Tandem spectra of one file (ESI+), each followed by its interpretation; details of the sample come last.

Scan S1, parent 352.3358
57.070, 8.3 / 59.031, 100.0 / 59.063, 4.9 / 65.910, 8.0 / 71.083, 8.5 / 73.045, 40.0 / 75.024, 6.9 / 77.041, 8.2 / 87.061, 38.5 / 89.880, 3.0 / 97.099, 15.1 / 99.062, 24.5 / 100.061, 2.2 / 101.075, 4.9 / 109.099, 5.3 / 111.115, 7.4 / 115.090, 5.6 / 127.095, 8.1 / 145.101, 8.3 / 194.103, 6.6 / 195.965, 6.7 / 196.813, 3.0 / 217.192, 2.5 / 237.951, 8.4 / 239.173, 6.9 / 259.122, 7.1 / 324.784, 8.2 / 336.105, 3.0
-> Low-mass fragments fit 111.115 C8H15+, 57.070 C4H9+. RT 7.1 min.

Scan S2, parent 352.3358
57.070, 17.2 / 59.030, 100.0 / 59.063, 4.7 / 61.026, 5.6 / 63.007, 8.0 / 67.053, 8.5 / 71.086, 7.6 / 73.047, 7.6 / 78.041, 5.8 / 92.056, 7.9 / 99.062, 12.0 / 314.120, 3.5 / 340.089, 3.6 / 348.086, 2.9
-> Low-mass fragments fit 71.086 C5H11+, 67.053 C5H7+, 57.070 C4H9+. RT 7.1 min.

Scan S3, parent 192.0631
65.037, 17.4 = C5H5+ / 66.041, 19.7 / 73.029, 9.7 = C3H5O2+ / 84.960, 10.8 / 85.027, 6.5 / 107.047, 39.4 = C7H7O+ loss of C3H3NO2 / 109.027, 10.3 = C6H5O2+ loss of C4H5NO / 118.980, 10.5 / 119.085, 9.7 / 120.044, 48.1 = C7H6NO+ loss of C3H4O2 / 120.091, 3.4 / 121.028, 100.0 / 121.077, 7.2 / 121.101, 4.7 / 121.838, 3.4 / 122.136, 4.4 / 122.967, 10.1 / 123.076, 10.1 / 135.042, 20.2 = C8H7O2+ loss of C2H3NO / 137.055, 8.0 / 148.037, 9.7 = C8H6NO2+ loss of C2H4O / 148.073, 10.4 / 148.941, 10.0 / 162.054, 40.4 = C9H8NO2+ loss of CH2O / 164.066, 8.9 / 165.071, 5.8 / 173.069, 9.7 / 192.064, 31.0 = C10H10NO3+ (precursor)
-> Likely formula C10H9NO3 ([M+H]+, ion C10H10NO3+). A better scan would help confirm this. RT 7.1 min.

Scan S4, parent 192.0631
53.038, 16.4 = C4H5+ / 54.935, 7.6 / 60.986, 7.7 / 65.038, 100.0 = C5H5+ / 65.072, 6.1 / 72.936, 7.5 / 75.023, 7.4 / 77.035, 6.7 / 91.053, 9.3 = C7H7+ / 91.103, 3.1 / 93.034, 12.3 / 93.083, 3.6 / 94.035, 6.6 / 107.047, 7.6 = C7H7O+ loss of C3H3NO2 / 107.069, 9.0 / 111.043, 7.8 = C6H7O2+ loss of C4H3NO / 120.042, 15.0 = C7H6NO+ loss of C3H4O2 / 121.026, 58.9 / 151.884, 4.2
-> Ion formula probably C10H10NO3+. A better scan would help confirm this. RT 7.1 min.

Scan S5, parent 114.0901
55.017, 22.1 = C3H3O+ loss of C3H9N / 55.037, 21.9 / 55.932, 17.6 / 56.941, 18.7 / 56.965, 21.7 / 56.998, 2.2 / 67.053, 22.2 = C5H7+ loss of CH5NO / 69.010, 2.3 / 69.069, 54.7 = C5H9+ loss of CH3NO / 80.054, 4.2 / 96.079, 100.0 = C6H10N+ loss of H2O / 96.121, 4.0 / 114.089, 85.0
-> Likely formula C6H11NO ([M+H]+, ion C6H12NO+). RT 7.1 min.
Chance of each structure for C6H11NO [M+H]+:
  11% Caprolactam, OC1=NCCCCC1
  8% 5,5-dimethyloxolan-2-imine, CC1(C)CCC(=N)O1
  5% 2-azabicyclo[2.2.1]heptan-1-ol, OC12CCC(CN1)C2
  76% none of these

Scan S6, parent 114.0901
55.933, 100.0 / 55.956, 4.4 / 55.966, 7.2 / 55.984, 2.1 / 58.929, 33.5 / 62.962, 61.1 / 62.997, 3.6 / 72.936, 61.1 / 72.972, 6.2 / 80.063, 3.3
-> Ion formula probably C6H12NO+. A better scan would help confirm this. Much of the strong signal is not assigned to this ion. RT 7.1 min.

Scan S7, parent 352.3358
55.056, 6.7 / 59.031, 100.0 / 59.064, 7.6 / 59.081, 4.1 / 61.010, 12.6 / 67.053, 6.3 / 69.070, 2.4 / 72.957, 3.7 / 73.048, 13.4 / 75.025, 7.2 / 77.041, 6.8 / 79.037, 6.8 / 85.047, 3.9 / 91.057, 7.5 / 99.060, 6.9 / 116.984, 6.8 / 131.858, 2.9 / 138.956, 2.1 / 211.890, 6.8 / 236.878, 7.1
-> Low-mass fragments fit 79.037 C2H7O3+, 67.053 C5H7+. RT 7.2 min.

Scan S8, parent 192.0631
65.037, 6.8 = C5H5+ / 79.055, 7.9 / 85.026, 8.0 / 91.053, 7.7 = C7H7+ / 93.031, 7.7 / 105.068, 8.0 / 107.047, 11.7 = C7H7O+ loss of C3H3NO2 / 120.042, 17.2 / 121.028, 100.0 = C7H5O2+ loss of C3H5NO / 121.075, 5.3 / 121.975, 2.1 / 122.027, 2.9 / 130.900, 5.1 / 133.062, 8.4 / 134.058, 8.1 / 136.073, 6.1 = C8H10NO+ loss of C2O2 / 146.058, 9.7 = C9H8NO+ loss of CH2O2 / 148.036, 7.9 / 162.053, 56.9 = C9H8NO2+ loss of CH2O / 163.058, 7.7 / 165.049, 5.0 / 170.909, 4.3 / 170.972, 4.7 / 188.922, 7.2 / 192.061, 22.4
-> Ion formula probably C10H10NO3+. RT 7.2 min.

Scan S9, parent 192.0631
53.037, 7.0 / 56.964, 7.2 / 65.039, 100.0 = C5H5+ / 65.072, 5.8 / 66.040, 6.9 / 72.937, 6.9 / 75.022, 14.4 / 77.038, 8.5 = C6H5+ / 79.053, 5.5 = C6H7+ / 91.052, 7.6 / 92.058, 7.0 / 93.033, 21.8 = C6H5O+ loss of C4H5NO2 / 106.059, 7.0 / 107.049, 7.0 / 108.049, 6.9 / 111.043, 7.2 = C6H7O2+ loss of C4H3NO / 119.011, 5.4 / 120.044, 9.9 = C7H6NO+ loss of C3H4O2 / 121.027, 15.3 = C7H5O2+ loss of C3H5NO / 121.036, 12.3 / 122.029, 7.2 / 130.899, 6.9 / 135.007, 4.4
-> Ion formula probably C10H10NO3+. A better scan would help confirm this. RT 7.2 min.

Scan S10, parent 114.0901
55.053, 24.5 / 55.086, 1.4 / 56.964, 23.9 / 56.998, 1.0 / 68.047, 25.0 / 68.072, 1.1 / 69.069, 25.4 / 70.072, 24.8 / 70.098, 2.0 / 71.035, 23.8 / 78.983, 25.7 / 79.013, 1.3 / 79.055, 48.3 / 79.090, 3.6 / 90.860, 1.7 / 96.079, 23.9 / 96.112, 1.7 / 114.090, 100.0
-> The ion is C6H12NO+. A better scan would help confirm this. RT 7.2 min.

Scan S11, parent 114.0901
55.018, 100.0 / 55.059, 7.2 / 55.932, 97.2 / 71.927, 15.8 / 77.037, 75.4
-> Ion formula probably C6H12NO+. Much of the strong signal is not assigned to this ion. RT 7.2 min.

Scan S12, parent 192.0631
59.030, 7.0 / 65.038, 6.4 = C5H5+ / 74.941, 6.4 / 81.067, 6.4 / 93.032, 10.0 / 95.085, 6.6 / 97.029, 6.3 / 102.969, 6.8 / 103.052, 7.0 / 107.047, 5.4 / 116.059, 6.3 / 118.065, 6.2 / 119.047, 6.5 / 120.041, 11.8 / 121.027, 100.0 = C7H5O2+ loss of C3H5NO / 121.074, 5.0 / 121.115, 3.8 / 128.894, 6.4 / 134.893, 12.7 / 135.040, 4.5 / 145.096, 4.4 / 150.913, 7.0 / 152.900, 6.5 / 157.183, 3.6 / 162.053, 20.4 = C9H8NO2+ loss of CH2O / 163.057, 6.9 / 164.066, 4.9 / 192.066, 7.6 = C10H10NO3+ (precursor)
-> Ion formula probably C10H10NO3+. RT 7.3 min.

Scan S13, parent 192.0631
51.021, 3.5 / 53.038, 6.7 = C4H5+ / 56.964, 6.7 / 65.038, 100.0 = C5H5+ / 65.072, 4.4 / 65.083, 6.0 / 67.932, 4.4 / 77.036, 4.2 / 79.051, 12.7 / 82.959, 4.9 / 92.047, 6.7 / 93.033, 13.7 = C6H5O+ loss of C4H5NO2 / 102.031, 6.7 / 106.063, 6.9 = C7H8N+ loss of C3H2O3 / 112.919, 3.9 / 115.049, 6.3 / 120.044, 7.5 = C7H6NO+ loss of C3H4O2 / 121.025, 15.5 / 121.063, 6.9 = C8H9O+ loss of C2HNO2 / 176.890, 6.8 / 178.076, 4.8
-> Ion formula probably C10H10NO3+. A better scan would help confirm this. RT 7.3 min.

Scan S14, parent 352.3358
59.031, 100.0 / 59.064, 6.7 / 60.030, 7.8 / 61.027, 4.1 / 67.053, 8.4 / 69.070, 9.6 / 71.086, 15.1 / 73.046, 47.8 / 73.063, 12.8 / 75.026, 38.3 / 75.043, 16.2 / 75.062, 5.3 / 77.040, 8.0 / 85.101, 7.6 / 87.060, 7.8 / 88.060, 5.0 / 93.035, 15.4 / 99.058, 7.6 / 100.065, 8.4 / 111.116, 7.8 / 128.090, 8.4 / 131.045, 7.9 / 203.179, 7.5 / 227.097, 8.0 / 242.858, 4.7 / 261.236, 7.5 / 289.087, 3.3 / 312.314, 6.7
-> Low-mass fragments fit 111.116 C8H15+, 85.101 C6H13+, 75.043 C3H7O2+, 71.086 C5H11+, 69.070 C5H9+, 67.053 C5H7+. RT 7.3 min.

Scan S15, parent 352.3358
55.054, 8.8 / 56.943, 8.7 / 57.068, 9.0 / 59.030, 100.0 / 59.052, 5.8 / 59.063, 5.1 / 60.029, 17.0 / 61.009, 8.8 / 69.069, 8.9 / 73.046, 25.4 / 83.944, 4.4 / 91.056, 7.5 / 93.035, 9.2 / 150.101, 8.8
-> Low-mass fragments fit 69.069 C5H9+, 55.054 C4H7+. RT 7.3 min.

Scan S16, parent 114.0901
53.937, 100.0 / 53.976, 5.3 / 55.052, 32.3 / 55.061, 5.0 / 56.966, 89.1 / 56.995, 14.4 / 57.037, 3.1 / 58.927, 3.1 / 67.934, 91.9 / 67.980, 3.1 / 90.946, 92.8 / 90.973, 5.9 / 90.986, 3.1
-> Ion formula probably C6H12NO+. A better scan would help confirm this. Much of the strong signal is not assigned to this ion. RT 7.3 min.

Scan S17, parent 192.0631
55.053, 7.4 = C4H7+ / 58.074, 7.1 / 65.037, 21.1 = C5H5+ / 69.032, 7.1 = C4H5O+ / 75.058, 2.1 / 75.090, 2.2 / 84.959, 14.1 / 92.046, 4.0 / 98.036, 7.1 / 102.031, 7.8 / 107.048, 7.6 = C7H7O+ loss of C3H3NO2 / 108.051, 5.9 / 119.050, 11.8 / 119.121, 2.1 / 120.044, 23.1 = C7H6NO+ loss of C3H4O2 / 121.027, 100.0 = C7H5O2+ loss of C3H5NO / 121.074, 5.0 / 134.057, 6.0 / 134.888, 4.6 / 135.041, 7.3 / 146.058, 7.1 / 151.902, 7.8 / 162.052, 59.1 / 162.126, 2.6 / 163.055, 7.0 / 176.132, 3.1 / 192.062, 13.5 = C10H10NO3+ (precursor)
-> Ion formula probably C10H10NO3+. RT 7.3 min.

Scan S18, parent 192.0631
53.001, 7.0 = C3HO+ / 53.037, 7.5 = C4H5+ / 55.933, 6.8 / 65.038, 100.0 = C5H5+ / 65.072, 8.1 / 66.043, 7.0 / 72.936, 13.3 / 77.037, 13.0 = C6H5+ / 84.960, 7.0 / 93.030, 12.5 / 102.032, 5.2 / 106.069, 4.9 / 107.046, 6.2 / 120.044, 13.2 = C7H6NO+ loss of C3H4O2 / 121.028, 31.0 = C7H5O2+ loss of C3H5NO / 122.031, 6.9 / 133.064, 6.9 = C9H9O+ loss of CHNO2 / 134.057, 7.0 / 170.909, 3.9 / 176.892, 7.1
-> Ion formula probably C10H10NO3+. A better scan would help confirm this. RT 7.3 min.

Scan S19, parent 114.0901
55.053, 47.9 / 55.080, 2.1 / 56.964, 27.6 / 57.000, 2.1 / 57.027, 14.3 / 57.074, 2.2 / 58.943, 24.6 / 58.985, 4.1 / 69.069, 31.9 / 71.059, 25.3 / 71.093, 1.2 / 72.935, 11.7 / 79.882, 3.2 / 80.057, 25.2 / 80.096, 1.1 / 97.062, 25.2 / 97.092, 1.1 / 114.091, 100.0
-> The ion is C6H12NO+. RT 7.4 min.

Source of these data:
MS platform: 6520 Quadrupole Time-of-Flight LC/MS
Run type: blank
Data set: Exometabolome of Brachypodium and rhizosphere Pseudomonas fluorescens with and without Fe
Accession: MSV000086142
